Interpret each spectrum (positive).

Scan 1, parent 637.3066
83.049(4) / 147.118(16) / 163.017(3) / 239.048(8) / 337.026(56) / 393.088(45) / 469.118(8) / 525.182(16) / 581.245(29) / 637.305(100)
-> [M+H]+ of C33H50O8P2; best candidate, uncertain: CC(C)(C)c1ccc(OP2(=O)OCC3(CO2)COP(=O)(Oc2ccc(C(C)(C)C)cc2C(C)(C)C)OC3)c(C(C)(C)C)c1. Class: Organic phosphoric acids and derivatives. Retention 15.8 min.
Assigned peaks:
- m/z 637.305 precursor
- m/z 581.245 C29H43O8P2+ loss of C4H8
- m/z 525.182 C25H35O8P2+
- m/z 469.118 C21H27O8P2+
- m/z 393.088 C15H23O8P2+
- m/z 83.049 C5H7O+
Candidates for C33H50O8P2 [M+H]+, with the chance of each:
- CC(C)(C)c1ccc(OP2(=O)OCC3(CO2)COP(=O)(Oc2ccc(C(C)(C)C)cc2C(C)(C)C)OC3)c(C(C)(C)C)c1: 0.65
- not listed: 0.35

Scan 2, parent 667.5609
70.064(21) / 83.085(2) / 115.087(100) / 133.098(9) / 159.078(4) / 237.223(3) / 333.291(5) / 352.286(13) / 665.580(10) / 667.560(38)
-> Tentative composition C39H75N2O6+. Class: Carboxylic acids and derivatives. Retention 20.1 min.
Assigned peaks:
- m/z 667.560 precursor
- m/z 333.291 C21H37N2O+
- m/z 133.098 C5H13N2O2+
- m/z 115.087 C5H11N2O+
- m/z 70.064 C4H8N+

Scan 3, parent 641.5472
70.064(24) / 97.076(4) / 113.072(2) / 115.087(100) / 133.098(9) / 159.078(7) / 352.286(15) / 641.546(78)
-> C37H73N2O6+; most likely C37H72N2O6 as [M+H]+. No structure assigned. Retention 19.9 min.
Assigned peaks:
- m/z 641.546 precursor
- m/z 133.098 C5H13N2O2+
- m/z 115.087 C5H11N2O+
- m/z 70.064 C4H8N+

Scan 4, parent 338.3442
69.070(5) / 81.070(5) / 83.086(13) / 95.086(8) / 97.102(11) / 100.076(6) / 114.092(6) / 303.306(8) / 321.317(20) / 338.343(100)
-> C22H44NO+; most likely C22H43NO as [M+H]+. No structure assigned. Class: Fatty Acyls. A better scan would help confirm this. Retention 17.9 min.
Assigned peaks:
- m/z 338.343 precursor
- m/z 321.317 C22H41O+ loss of NH3
- m/z 303.306 C22H39+ loss of H2O + NH3
- m/z 114.092 C6H12NO+
- m/z 100.076 C5H10NO+
- m/z 97.102 C7H13+
- m/z 95.086 C7H11+
- m/z 83.086 C6H11+
- m/z 81.070 C6H9+
- m/z 69.070 C5H9+

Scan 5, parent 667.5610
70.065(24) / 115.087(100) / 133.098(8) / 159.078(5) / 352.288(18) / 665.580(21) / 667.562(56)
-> Tentative composition C39H75N2O6+. Class: Carboxylic acids and derivatives. Retention 19.7 min.
Assigned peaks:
- m/z 667.562 precursor
- m/z 133.098 C5H13N2O2+
- m/z 115.087 C5H11N2O+
- m/z 70.065 C4H8N+

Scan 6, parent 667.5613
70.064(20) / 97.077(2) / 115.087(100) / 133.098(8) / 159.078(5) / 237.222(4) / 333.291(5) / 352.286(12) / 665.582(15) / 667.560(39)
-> Tentative composition C39H75N2O6+. Retention 20.6 min.
Assigned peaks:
- m/z 667.560 precursor
- m/z 333.291 C21H37N2O+
- m/z 237.222 C16H29O+
- m/z 159.078 C6H11N2O3+
- m/z 133.098 C5H13N2O2+
- m/z 115.087 C5H11N2O+
- m/z 70.064 C4H8N+

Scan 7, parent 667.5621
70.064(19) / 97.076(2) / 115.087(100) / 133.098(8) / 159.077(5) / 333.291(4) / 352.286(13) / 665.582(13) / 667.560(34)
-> Tentative composition C39H75N2O6+. Retention 20.6 min.
Assigned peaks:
- m/z 667.560 precursor
- m/z 352.286 C21H38NO3+
- m/z 159.077 C6H11N2O3+
- m/z 133.098 C5H13N2O2+
- m/z 115.087 C5H11N2O+
- m/z 70.064 C4H8N+

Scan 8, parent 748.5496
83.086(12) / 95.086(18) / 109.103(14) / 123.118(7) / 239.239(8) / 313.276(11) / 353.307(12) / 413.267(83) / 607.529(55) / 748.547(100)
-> Precursor loses C2H8NO4P to 607.529. Fragments with one fitting formula: 123.118 C9H15+, 95.086 C7H11+, 83.086 C6H11+. Candidate ion formulas, none certain: C40H79NO9P+ 0.16. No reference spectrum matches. Retention 18.0 min.

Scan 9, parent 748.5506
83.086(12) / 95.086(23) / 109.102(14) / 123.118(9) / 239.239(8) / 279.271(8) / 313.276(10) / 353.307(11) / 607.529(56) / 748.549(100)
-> Tentative composition C40H79NO9P+. Retention 18.2 min.
Assigned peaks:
- m/z 748.549 precursor
- m/z 607.529 C38H71O5+
- m/z 239.239 C16H31O+
- m/z 123.118 C9H15+
- m/z 109.102 C8H13+
- m/z 95.086 C7H11+
- m/z 83.086 C6H11+

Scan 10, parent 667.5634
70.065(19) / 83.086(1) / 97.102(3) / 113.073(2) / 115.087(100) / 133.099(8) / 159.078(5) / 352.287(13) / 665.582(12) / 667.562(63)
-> Tentative composition C39H75N2O6+. Retention 19.9 min.
Assigned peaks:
- m/z 667.562 precursor
- m/z 159.078 C6H11N2O3+
- m/z 133.099 C5H13N2O2+
- m/z 115.087 C5H11N2O+
- m/z 70.065 C4H8N+

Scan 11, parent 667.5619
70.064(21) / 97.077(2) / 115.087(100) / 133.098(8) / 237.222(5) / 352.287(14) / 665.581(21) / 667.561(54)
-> Tentative composition C39H75N2O6+. Retention 20.3 min.
Assigned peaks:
- m/z 667.561 precursor
- m/z 237.222 C16H29O+
- m/z 133.098 C5H13N2O2+
- m/z 115.087 C5H11N2O+
- m/z 70.064 C4H8N+

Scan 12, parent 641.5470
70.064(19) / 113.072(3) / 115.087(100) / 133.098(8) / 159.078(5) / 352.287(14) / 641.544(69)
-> C37H73N2O6+; most likely C37H72N2O6 as [M+H]+. No structure assigned. Retention 19.9 min.
Assigned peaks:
- m/z 641.544 precursor
- m/z 133.098 C5H13N2O2+
- m/z 115.087 C5H11N2O+
- m/z 70.064 C4H8N+

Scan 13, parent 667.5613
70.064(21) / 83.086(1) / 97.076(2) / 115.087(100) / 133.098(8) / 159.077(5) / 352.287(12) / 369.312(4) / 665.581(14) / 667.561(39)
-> Tentative composition C39H75N2O6+. Retention 20.8 min.
Assigned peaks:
- m/z 667.561 precursor
- m/z 369.312 C21H41N2O3+
- m/z 159.077 C6H11N2O3+
- m/z 133.098 C5H13N2O2+
- m/z 115.087 C5H11N2O+
- m/z 70.064 C4H8N+

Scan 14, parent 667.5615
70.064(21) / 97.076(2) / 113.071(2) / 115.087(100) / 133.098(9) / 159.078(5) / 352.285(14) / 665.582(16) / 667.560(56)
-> Tentative composition C39H75N2O6+. Class: Carboxylic acids and derivatives. Retention 20.6 min.
Assigned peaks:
- m/z 667.560 precursor
- m/z 352.285 C21H38NO3+
- m/z 159.078 C6H11N2O3+
- m/z 133.098 C5H13N2O2+
- m/z 115.087 C5H11N2O+
- m/z 70.064 C4H8N+

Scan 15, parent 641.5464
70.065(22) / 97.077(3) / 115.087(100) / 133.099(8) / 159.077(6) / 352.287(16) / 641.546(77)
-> C37H73N2O6+; most likely C37H72N2O6 as [M+H]+. No structure assigned. Class: Carboxylic acids and derivatives. Retention 19.4 min.
Assigned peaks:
- m/z 641.546 precursor
- m/z 159.077 C6H11N2O3+
- m/z 115.087 C5H11N2O+
- m/z 70.065 C4H8N+

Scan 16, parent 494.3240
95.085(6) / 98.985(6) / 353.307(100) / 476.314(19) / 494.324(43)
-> Tentatively the lipid LPE 19:1 (C24H48NO7P, [M+H]+). Retention 12.7 min.
Assigned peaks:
- m/z 494.324 precursor
- m/z 476.314 C24H47NO6P+ loss of H2O
- m/z 353.307 C22H41O3+
- m/z 98.985 H4O4P+
- m/z 95.085 C7H11+

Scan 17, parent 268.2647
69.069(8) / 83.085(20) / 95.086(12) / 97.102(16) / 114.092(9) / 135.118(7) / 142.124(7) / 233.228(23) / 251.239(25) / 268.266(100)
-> Precursor loses NH3 to 251.239, H2O + NH3 to 233.228. Fragments with one fitting formula: 97.102 C7H13+, 95.086 C7H11+, 83.085 C6H11+, 69.069 C5H9+. Formula: undetermined. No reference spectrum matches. Retention 14.2 min.

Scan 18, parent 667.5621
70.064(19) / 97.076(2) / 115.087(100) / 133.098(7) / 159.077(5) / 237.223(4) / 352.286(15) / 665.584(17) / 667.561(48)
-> Tentative composition C39H75N2O6+. Class: Carboxylic acids and derivatives. Retention 20.4 min.
Assigned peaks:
- m/z 667.561 precursor
- m/z 159.077 C6H11N2O3+
- m/z 133.098 C5H13N2O2+
- m/z 115.087 C5H11N2O+
- m/z 70.064 C4H8N+

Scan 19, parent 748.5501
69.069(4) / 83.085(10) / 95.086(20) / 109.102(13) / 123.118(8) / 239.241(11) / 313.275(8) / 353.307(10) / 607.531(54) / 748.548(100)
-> Tentative composition C40H79NO9P+. Retention 18.5 min.
Assigned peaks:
- m/z 748.548 precursor
- m/z 607.531 C38H71O5+
- m/z 313.275 C19H37O3+
- m/z 123.118 C9H15+
- m/z 109.102 C8H13+
- m/z 95.086 C7H11+
- m/z 83.085 C6H11+
- m/z 69.069 C5H9+

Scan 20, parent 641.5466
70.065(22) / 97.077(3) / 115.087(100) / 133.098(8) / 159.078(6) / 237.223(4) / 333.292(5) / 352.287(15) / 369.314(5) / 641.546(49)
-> C37H73N2O6+; most likely C37H72N2O6 as [M+H]+. No structure assigned. Retention 19.6 min.
Assigned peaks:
- m/z 641.546 precursor
- m/z 369.314 C21H41N2O3+
- m/z 333.292 C21H37N2O+
- m/z 133.098 C5H13N2O2+
- m/z 115.087 C5H11N2O+
- m/z 70.065 C4H8N+

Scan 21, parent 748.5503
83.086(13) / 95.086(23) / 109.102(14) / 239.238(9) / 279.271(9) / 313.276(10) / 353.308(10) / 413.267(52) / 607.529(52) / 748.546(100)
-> Tentative composition C40H79NO9P+. Retention 17.9 min.
Assigned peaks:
- m/z 748.546 precursor
- m/z 607.529 C38H71O5+
- m/z 413.267 C19H42O7P+
- m/z 279.271 C19H35O+
- m/z 239.238 C16H31O+
- m/z 109.102 C8H13+
- m/z 95.086 C7H11+
- m/z 83.086 C6H11+

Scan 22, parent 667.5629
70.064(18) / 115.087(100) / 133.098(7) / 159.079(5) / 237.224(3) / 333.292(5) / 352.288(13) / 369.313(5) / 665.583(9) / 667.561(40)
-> C39H75N2O6+; most likely C39H74N2O6 as [M+H]+. No structure assigned. Retention 19.8 min.
Assigned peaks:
- m/z 667.561 precursor
- m/z 369.313 C21H41N2O3+
- m/z 333.292 C21H37N2O+
- m/z 159.079 C11H11O+
- m/z 133.098 C5H13N2O2+
- m/z 115.087 C5H11N2O+
- m/z 70.064 C4H8N+
Candidates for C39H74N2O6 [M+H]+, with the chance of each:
- CCCCCCC=CCCCCCCCC(O)CC(=O)OC(CCCCCCCCCCCCC)CC(=O)NC(CCCN)C(=O)O (in silico): 0.11
- not listed: 0.89

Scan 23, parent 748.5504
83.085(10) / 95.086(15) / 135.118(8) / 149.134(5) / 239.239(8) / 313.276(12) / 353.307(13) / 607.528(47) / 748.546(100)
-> Tentative composition C40H79NO9P+. Retention 17.4 min.
Assigned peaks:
- m/z 748.546 precursor
- m/z 607.528 C38H71O5+
- m/z 149.134 C11H17+
- m/z 95.086 C7H11+
- m/z 83.085 C6H11+

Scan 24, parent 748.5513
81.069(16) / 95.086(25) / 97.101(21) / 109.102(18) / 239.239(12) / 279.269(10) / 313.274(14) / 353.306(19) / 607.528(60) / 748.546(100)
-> Tentative composition C40H79NO9P+. Retention 17.7 min.
Assigned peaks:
- m/z 748.546 precursor
- m/z 607.528 C38H71O5+
- m/z 353.306 C22H41O3+
- m/z 313.274 C19H37O3+
- m/z 279.269 C19H35O+
- m/z 239.239 C16H31O+
- m/z 109.102 C8H13+
- m/z 97.101 C7H13+
- m/z 95.086 C7H11+
- m/z 81.069 C6H9+

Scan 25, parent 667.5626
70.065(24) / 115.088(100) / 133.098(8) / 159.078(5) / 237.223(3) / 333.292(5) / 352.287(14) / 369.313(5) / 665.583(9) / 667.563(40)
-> C39H75N2O6+; most likely C39H74N2O6 as [M+H]+. No structure assigned. Retention 19.9 min.
Assigned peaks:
- m/z 667.563 precursor
- m/z 369.313 C21H41N2O3+
- m/z 333.292 C21H37N2O+
- m/z 133.098 C5H13N2O2+
- m/z 115.088 C5H11N2O+
- m/z 70.065 C4H8N+
Candidates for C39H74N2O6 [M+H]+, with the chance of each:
- CCCCCCC=CCCCCCCCC(O)CC(=O)OC(CCCCCCCCCCCCC)CC(=O)NC(CCCN)C(=O)O (in silico): 0.11
- not listed: 0.89

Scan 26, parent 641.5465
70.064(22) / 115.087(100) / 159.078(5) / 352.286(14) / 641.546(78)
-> C37H73N2O6+; most likely C37H72N2O6 as [M+H]+. No structure assigned. Retention 19.9 min.
Assigned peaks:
- m/z 641.546 precursor
- m/z 115.087 C5H11N2O+
- m/z 70.064 C4H8N+

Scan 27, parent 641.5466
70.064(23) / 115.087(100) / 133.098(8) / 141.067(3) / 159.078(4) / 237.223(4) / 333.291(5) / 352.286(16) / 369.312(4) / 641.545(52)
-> C37H73N2O6+; most likely C37H72N2O6 as [M+H]+. No structure assigned. Retention 19.7 min.
Assigned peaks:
- m/z 641.545 precursor
- m/z 369.312 C21H41N2O3+
- m/z 352.286 C21H38NO3+
- m/z 333.291 C21H37N2O+
- m/z 237.223 C16H29O+
- m/z 133.098 C5H13N2O2+
- m/z 115.087 C5H11N2O+
- m/z 70.064 C4H8N+

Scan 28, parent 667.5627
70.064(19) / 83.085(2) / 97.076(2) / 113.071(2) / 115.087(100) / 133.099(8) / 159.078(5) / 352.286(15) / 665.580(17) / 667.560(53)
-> Tentative composition C39H75N2O6+. Retention 20.3 min.
Assigned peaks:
- m/z 667.560 precursor
- m/z 133.099 C5H13N2O2+
- m/z 115.087 C5H11N2O+
- m/z 70.064 C4H8N+

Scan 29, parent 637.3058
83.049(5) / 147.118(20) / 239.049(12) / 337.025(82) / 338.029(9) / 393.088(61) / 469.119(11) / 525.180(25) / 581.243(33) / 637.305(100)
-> [M+H]+ of C33H50O8P2; best candidate, uncertain: CC(C)(C)c1ccc(OP2(=O)OCC3(CO2)COP(=O)(Oc2ccc(C(C)(C)C)cc2C(C)(C)C)OC3)c(C(C)(C)C)c1. Retention 15.8 min.
Assigned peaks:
- m/z 637.305 precursor
- m/z 581.243 C29H43O8P2+ loss of C4H8
- m/z 525.180 C25H35O8P2+
- m/z 469.119 C21H27O8P2+
- m/z 393.088 C15H23O8P2+
- m/z 147.118 C11H15+
- m/z 83.049 C5H7O+
Candidates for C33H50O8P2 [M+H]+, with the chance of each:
- CC(C)(C)c1ccc(OP2(=O)OCC3(CO2)COP(=O)(Oc2ccc(C(C)(C)C)cc2C(C)(C)C)OC3)c(C(C)(C)C)c1: 0.63
- not listed: 0.37

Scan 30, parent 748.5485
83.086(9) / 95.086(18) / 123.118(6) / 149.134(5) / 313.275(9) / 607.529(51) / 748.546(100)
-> C40H79NO9P+; most likely C40H78NO9P as [M+H]+. No structure assigned. Retention 17.5 min.
Assigned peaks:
- m/z 748.546 precursor
- m/z 607.529 C38H71O5+
- m/z 123.118 C9H15+
- m/z 95.086 C7H11+
- m/z 83.086 C6H11+

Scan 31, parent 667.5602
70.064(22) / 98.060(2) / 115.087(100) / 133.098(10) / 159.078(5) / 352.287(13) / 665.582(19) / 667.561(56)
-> Tentative composition C39H75N2O6+. Retention 20.9 min.
Assigned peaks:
- m/z 667.561 precursor
- m/z 159.078 C6H11N2O3+
- m/z 133.098 C5H13N2O2+
- m/z 115.087 C5H11N2O+
- m/z 70.064 C4H8N+

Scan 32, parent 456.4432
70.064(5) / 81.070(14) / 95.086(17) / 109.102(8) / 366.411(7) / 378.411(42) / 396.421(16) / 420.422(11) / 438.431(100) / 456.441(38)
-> Probably Cer 28:0;O2, C28H57NO3, as [M+H]+. Retention 19.3 min.
Assigned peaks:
- m/z 456.441 precursor
- m/z 438.431 C28H56NO2+ loss of H2O
- m/z 420.422 C28H54NO+ loss of 2 H2O
- m/z 396.421 C26H54NO+ loss of C2H4O2
- m/z 378.411 C26H52N+ loss of C2H6O3
- m/z 366.411 C25H52N+ loss of C3H6O3
- m/z 109.102 C8H13+
- m/z 95.086 C7H11+
- m/z 81.070 C6H9+
- m/z 70.064 C4H8N+

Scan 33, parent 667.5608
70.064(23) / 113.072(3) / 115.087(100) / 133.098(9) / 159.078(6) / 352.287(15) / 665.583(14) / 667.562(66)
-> Tentative composition C39H75N2O6+. Retention 21.1 min.
Assigned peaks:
- m/z 667.562 precursor
- m/z 159.078 C6H11N2O3+
- m/z 133.098 C5H13N2O2+
- m/z 115.087 C5H11N2O+
- m/z 70.064 C4H8N+

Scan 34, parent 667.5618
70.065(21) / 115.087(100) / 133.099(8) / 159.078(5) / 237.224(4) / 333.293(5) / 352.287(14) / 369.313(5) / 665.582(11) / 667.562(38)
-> Tentative composition C39H75N2O6+. Retention 20.1 min.
Assigned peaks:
- m/z 667.562 precursor
- m/z 369.313 C21H41N2O3+
- m/z 333.293 C21H37N2O+
- m/z 115.087 C5H11N2O+
- m/z 70.065 C4H8N+

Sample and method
Organism: Burkholderia cenocepacia
Instrument: impact II
Sample metadata: time: 48 h; medium: LB; treatment: untreated control; extract: ethyl acetate; strain: J21315
Dataset: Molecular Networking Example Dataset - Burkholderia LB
